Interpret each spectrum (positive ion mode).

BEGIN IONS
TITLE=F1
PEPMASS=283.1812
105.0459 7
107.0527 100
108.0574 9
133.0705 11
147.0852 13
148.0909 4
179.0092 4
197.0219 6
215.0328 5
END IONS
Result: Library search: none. Ranked ion formulas (unconfirmed): C10H27N4O3S+, score 0.12. RT = 292 s

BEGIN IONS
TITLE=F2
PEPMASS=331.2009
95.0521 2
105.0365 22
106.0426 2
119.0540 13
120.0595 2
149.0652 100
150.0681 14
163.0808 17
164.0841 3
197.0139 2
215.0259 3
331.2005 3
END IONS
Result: Best ion formula, uncertain: C19H27N2O3+. This spectrum alone may not be enough to confirm it. Much of the strong signal is not assigned to this ion. RT = 383 s

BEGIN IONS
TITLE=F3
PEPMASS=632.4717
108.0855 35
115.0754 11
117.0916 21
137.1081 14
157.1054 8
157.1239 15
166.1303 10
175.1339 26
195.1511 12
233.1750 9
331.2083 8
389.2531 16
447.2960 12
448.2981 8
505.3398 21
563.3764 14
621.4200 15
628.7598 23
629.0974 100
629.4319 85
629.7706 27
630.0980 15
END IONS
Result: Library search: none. No confident formula. By mass alone: 137.1081 C8H13N2+. RT = 650 s

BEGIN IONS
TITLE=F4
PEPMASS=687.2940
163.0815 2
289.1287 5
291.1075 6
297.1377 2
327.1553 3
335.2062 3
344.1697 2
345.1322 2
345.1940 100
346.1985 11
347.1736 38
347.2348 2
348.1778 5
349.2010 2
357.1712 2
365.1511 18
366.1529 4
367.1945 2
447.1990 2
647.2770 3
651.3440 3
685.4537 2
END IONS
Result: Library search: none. No confident formula. RT = 392 s

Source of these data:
Sample origin: Homo sapiens
MS platform: maXis
Preparation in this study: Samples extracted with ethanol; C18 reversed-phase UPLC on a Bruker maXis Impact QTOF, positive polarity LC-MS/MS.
Sample: method: C18 RP-UPLC maXis Impact positive mode; material: skin swab; clinical group: healthy late preterm infant
Accession: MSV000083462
